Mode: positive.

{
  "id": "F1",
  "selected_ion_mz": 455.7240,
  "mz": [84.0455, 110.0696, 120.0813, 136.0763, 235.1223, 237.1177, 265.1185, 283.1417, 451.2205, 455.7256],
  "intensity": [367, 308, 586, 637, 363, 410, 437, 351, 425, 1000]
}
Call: Low-mass fragments fit 120.0813 C8H10N+, 84.0455 C4H6NO+. RT = 2.9 min

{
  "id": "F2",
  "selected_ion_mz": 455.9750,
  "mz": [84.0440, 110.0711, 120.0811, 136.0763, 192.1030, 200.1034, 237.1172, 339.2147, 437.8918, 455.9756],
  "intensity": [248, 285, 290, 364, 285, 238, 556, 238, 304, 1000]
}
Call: Low-mass fragments fit 120.0811 C8H10N+. RT = 2.9 min

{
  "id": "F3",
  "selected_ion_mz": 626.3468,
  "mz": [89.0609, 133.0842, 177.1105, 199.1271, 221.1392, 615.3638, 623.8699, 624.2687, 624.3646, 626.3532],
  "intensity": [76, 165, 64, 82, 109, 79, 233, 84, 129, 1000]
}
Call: Low-mass fragments fit 89.0609 C4H9O2+. RT = 4.1 min

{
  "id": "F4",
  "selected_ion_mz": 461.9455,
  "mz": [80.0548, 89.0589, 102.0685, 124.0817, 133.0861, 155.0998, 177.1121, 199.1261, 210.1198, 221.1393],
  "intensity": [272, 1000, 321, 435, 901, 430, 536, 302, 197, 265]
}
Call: Low-mass fragments fit 89.0589 C4H9O2+. RT = 4.2 min

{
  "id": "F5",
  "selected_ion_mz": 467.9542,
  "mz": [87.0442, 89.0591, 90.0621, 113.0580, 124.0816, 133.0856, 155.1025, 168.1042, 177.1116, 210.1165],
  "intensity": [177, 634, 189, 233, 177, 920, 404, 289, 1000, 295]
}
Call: Low-mass fragments fit 89.0591 C4H9O2+, 87.0442 C4H7O2+. RT = 4.3 min

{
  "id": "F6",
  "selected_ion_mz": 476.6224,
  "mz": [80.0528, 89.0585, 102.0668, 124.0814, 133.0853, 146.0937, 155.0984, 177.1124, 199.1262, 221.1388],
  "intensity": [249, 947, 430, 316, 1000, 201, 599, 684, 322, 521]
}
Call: Low-mass fragments fit 89.0585 C4H9O2+. RT = 4.3 min

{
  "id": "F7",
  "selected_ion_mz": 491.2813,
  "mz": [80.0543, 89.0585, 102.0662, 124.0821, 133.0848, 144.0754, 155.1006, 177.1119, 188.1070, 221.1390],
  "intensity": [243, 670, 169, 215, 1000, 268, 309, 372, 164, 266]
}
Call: Low-mass fragments fit 89.0585 C4H9O2+. RT = 4.3 min

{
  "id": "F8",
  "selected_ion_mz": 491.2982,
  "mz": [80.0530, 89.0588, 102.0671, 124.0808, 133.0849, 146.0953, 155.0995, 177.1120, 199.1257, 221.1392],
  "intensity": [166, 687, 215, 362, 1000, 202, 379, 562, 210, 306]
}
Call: Low-mass fragments fit 89.0588 C4H9O2+. RT = 4.3 min

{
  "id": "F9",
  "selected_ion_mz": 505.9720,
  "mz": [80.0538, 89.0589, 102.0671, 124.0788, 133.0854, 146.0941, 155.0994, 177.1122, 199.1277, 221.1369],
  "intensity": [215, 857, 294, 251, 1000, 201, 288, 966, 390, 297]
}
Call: Low-mass fragments fit 89.0589 C4H9O2+. RT = 4.4 min

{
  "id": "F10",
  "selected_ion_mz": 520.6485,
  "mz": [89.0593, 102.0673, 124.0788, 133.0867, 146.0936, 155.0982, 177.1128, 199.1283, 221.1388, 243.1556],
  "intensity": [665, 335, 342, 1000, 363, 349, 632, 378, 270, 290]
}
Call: Low-mass fragments fit 89.0593 C4H9O2+. RT = 4.4 min

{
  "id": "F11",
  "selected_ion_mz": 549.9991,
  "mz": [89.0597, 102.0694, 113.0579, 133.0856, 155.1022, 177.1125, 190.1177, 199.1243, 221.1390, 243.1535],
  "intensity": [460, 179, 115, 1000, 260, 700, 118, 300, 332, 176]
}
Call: Low-mass fragments fit 89.0597 C4H9O2+. RT = 4.5 min

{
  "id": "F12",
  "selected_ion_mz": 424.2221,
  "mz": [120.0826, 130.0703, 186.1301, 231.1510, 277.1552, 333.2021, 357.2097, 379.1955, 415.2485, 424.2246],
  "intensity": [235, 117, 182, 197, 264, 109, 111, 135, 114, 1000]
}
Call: Composition C24H30N3O4+; not identified further. This scan alone may not settle the call. RT = 6.0 min

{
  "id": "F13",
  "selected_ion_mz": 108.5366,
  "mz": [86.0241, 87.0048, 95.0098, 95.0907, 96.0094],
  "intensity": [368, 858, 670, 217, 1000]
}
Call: Unknown. RT = 6.1 min

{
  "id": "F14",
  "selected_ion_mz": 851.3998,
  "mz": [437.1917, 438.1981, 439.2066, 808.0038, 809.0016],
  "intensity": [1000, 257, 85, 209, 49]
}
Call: Tentative composition C48H60NaO12+. Confidence 0.79. RT = 6.8 min

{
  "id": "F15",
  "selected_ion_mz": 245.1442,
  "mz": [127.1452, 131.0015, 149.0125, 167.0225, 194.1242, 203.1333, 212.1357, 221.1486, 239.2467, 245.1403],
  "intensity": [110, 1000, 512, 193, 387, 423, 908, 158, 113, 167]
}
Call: Precursor loses C2H2O to 203.1333. RT = 9.5 min

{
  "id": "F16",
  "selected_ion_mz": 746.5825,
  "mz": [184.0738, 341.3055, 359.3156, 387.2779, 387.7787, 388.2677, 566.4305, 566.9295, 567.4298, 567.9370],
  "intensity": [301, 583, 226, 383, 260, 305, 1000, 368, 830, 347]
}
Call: Tentative composition C41H82N2O7P+. RT = 10.7 min

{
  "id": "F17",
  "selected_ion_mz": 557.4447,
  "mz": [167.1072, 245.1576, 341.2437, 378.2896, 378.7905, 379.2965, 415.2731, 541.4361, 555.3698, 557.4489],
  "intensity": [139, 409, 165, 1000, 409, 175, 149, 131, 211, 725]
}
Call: No confident match or formula. RT = 10.7 min

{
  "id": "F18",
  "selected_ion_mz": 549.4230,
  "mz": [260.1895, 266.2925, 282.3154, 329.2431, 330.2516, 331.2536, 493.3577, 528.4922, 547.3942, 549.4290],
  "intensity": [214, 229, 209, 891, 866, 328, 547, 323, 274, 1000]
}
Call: Precursor loses C4H8 to 493.3577. RT = 13.8 min

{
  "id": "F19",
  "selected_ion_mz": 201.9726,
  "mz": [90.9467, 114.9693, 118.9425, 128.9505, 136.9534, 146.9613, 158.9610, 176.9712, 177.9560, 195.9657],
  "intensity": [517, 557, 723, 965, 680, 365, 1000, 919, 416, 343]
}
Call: Likely inorganic or metal-containing ion. Confidence 0.80. RT = 15.0 min

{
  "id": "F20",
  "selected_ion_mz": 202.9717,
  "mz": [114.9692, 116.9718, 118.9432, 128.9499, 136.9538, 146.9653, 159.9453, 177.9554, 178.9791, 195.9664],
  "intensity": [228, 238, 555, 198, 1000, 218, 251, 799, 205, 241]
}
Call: Precursor loses C3H2O3 to 116.9718. RT = 15.0 min

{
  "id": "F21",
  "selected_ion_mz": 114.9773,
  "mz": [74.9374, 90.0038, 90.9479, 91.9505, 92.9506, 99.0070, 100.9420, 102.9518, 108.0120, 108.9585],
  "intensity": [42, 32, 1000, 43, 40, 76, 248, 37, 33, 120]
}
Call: Likely inorganic or metal-containing ion. Confidence 0.80. RT = 15.0 min

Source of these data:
Organism or sample type: Mus musculus
Mass spectrometer: maXis
Preparation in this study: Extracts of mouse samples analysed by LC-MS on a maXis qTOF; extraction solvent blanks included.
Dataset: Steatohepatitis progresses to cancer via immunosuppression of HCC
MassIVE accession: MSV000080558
